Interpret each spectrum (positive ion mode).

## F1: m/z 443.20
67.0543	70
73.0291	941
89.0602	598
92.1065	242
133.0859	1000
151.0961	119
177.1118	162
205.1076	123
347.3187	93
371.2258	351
Fragments with one fitting formula: 89.0602 C4H9O2+, 73.0291 C3H5O2+, 67.0543 C5H7+. Possible markers: 89.0602 (polyethylene glycol unit). No confident formula. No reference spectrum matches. tR 1368 s.

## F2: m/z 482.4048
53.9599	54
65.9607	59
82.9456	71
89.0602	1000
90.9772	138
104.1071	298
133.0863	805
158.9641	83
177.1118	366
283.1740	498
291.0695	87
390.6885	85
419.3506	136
Fragments with one fitting formula: 133.0863 C6H13O3+, 104.1071 C5H14NO+, 89.0602 C4H9O2+. Possible markers: 133.0863 (polyethylene glycol unit), 104.1071 (choline), 89.0602 (polyethylene glycol unit). No confident formula. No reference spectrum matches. tR 1392 s.

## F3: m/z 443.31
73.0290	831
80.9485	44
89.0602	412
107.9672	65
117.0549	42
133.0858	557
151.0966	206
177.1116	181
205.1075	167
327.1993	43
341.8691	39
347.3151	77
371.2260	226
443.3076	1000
Fragments with one fitting formula: 117.0549 C5H9O3+, 89.0602 C4H9O2+, 73.0290 C3H5O2+. Possible markers: 89.0602 (polyethylene glycol unit). No confident formula. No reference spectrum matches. tR 1378 s.

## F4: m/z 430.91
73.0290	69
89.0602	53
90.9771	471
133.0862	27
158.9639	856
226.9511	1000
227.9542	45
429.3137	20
Likely inorganic or metal-containing ion. (p = 0.80). tR 1391 s.

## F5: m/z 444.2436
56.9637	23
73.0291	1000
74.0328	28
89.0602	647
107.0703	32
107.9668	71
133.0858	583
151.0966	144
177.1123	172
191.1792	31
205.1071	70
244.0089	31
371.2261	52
Fragments with one fitting formula: 89.0602 C4H9O2+, 73.0291 C3H5O2+. Possible markers: 89.0602 (polyethylene glycol unit). No confident formula. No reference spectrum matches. tR 1385 s.

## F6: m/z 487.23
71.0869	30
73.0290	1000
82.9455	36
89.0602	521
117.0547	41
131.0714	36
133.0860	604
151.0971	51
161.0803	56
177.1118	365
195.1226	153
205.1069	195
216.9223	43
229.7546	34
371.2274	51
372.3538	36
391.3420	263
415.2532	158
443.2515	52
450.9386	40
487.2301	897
Fragments with one fitting formula: 151.0971 C6H15O4+, 89.0602 C4H9O2+, 73.0290 C3H5O2+. Possible markers: 89.0602 (polyethylene glycol unit). No confident formula. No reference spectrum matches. tR 1376 s.

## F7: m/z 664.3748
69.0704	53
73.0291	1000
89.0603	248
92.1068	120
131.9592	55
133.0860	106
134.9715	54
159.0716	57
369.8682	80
Fragments with one fitting formula: 89.0603 C4H9O2+, 73.0291 C3H5O2+, 69.0704 C5H9+. Possible markers: 89.0603 (polyethylene glycol unit). No confident formula. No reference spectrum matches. tR 1371 s.

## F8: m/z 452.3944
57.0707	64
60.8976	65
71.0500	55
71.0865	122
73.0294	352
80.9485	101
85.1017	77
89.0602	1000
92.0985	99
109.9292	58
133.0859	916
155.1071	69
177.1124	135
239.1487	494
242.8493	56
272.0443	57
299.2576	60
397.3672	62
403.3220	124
Fragments with one fitting formula: 155.1071 C9H15O2+, 89.0602 C4H9O2+, 85.1017 C6H13+, 71.0500 C4H7O+, 57.0707 C4H9+. Possible markers: 89.0602 (polyethylene glycol unit). No confident formula. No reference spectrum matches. tR 1370 s.

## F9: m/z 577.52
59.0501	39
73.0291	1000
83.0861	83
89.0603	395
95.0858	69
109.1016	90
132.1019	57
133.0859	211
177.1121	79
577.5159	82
Fragments with one fitting formula: 109.1016 C8H13+, 95.0858 C7H11+, 89.0603 C4H9O2+, 83.0861 C6H11+, 73.0291 C3H5O2+. Possible markers: 89.0603 (polyethylene glycol unit). No confident formula. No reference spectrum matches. tR 1384 s.

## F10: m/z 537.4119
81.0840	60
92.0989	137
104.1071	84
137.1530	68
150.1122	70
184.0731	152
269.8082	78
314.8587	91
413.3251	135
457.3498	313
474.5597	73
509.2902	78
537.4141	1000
Fragments with one fitting formula: 150.1122 C6H16NO3+, 104.1071 C5H14NO+. Possible markers: 104.1071 (choline). No confident formula. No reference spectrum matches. tR 1373 s.

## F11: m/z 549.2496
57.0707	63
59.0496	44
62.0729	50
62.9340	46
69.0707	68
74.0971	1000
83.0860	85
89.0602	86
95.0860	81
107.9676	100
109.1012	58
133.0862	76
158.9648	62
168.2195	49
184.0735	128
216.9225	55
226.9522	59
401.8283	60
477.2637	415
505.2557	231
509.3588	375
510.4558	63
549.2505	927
Fragments with one fitting formula: 133.0862 C6H13O3+, 109.1012 C8H13+, 95.0860 C7H11+, 89.0602 C4H9O2+, 83.0860 C6H11+, 74.0971 C4H12N+, 69.0707 C5H9+, 57.0707 C4H9+. No confident formula. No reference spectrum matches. tR 1389 s.

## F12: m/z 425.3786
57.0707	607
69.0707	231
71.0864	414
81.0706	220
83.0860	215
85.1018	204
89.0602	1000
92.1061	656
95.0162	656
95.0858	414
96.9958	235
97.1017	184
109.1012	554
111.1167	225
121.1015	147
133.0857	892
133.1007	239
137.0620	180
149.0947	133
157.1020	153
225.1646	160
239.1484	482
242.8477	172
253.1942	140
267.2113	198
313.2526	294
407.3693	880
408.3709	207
Fragments with one fitting formula: 157.1020 C12H13+, 121.1015 C9H13+, 111.1167 C8H15+, 109.1012 C8H13+, 97.1017 C7H13+, 95.0858 C7H11+, 89.0602 C4H9O2+, 85.1018 C6H13+, 83.0860 C6H11+, 81.0706 C6H9+, 71.0864 C5H11+, 69.0707 C5H9+, 57.0707 C4H9+. Possible markers: 89.0602 (polyethylene glycol unit). No confident formula. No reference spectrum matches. tR 1388 s.

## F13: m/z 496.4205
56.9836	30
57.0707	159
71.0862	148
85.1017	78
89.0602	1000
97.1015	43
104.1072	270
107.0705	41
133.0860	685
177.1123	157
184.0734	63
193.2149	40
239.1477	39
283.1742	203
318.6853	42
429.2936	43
Fragments with one fitting formula: 104.1072 C5H14NO+, 89.0602 C4H9O2+, 85.1017 C6H13+, 71.0862 C5H11+, 57.0707 C4H9+. Possible markers: 104.1072 (choline), 89.0602 (polyethylene glycol unit). No confident formula. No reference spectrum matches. tR 1365 s.

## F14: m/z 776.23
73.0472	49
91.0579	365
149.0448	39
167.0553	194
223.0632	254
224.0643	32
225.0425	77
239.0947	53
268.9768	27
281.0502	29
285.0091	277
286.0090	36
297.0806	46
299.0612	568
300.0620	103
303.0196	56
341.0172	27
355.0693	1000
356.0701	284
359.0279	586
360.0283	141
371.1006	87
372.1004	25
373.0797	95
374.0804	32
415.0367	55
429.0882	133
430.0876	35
Likely siloxane background ion. (p = 0.95). tR 1378 s.

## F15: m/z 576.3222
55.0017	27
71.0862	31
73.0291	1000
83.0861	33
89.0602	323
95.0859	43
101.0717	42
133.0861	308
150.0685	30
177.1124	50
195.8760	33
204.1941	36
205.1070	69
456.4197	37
Fragments with one fitting formula: 133.0861 C6H13O3+, 89.0602 C4H9O2+, 73.0291 C3H5O2+. Possible markers: 133.0861 (polyethylene glycol unit), 89.0602 (polyethylene glycol unit). No confident formula. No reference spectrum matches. tR 1374 s.

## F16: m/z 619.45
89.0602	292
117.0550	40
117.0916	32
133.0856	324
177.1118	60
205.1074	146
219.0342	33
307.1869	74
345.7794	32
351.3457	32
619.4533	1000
Fragments with one fitting formula: 117.0916 C6H13O2+, 117.0550 C5H9O3+, 89.0602 C4H9O2+. Possible markers: 89.0602 (polyethylene glycol unit). No confident formula. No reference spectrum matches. tR 1384 s.

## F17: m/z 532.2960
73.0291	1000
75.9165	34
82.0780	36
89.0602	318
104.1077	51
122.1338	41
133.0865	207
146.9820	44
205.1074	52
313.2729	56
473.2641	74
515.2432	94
Fragments with one fitting formula: 133.0865 C6H13O3+, 104.1077 C5H14NO+, 89.0602 C4H9O2+, 73.0291 C3H5O2+. Possible markers: 133.0865 (polyethylene glycol unit), 89.0602 (polyethylene glycol unit). No confident formula. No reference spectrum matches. tR 1374 s.

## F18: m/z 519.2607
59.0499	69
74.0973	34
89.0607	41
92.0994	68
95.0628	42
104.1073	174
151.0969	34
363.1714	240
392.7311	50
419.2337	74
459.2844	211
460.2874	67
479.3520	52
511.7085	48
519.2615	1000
Fragments with one fitting formula: 151.0969 C6H15O4+, 104.1073 C5H14NO+, 74.0973 C4H12N+, 59.0499 C3H7O+. Possible markers: 104.1073 (choline). No confident formula. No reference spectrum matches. tR 1390 s.

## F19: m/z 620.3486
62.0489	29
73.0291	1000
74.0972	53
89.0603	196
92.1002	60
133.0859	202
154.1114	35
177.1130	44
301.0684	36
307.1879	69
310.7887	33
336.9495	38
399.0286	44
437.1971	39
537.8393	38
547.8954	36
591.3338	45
Fragments with one fitting formula: 89.0603 C4H9O2+, 74.0972 C4H12N+, 73.0291 C3H5O2+. Possible markers: 89.0603 (polyethylene glycol unit). No confident formula. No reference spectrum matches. tR 1377 s.

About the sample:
Source: Theonella swinhoei
MS platform: Q Exactive
Preparation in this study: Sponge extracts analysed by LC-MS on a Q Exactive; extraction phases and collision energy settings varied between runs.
Study: Theonella swinhoei (white chemotype)
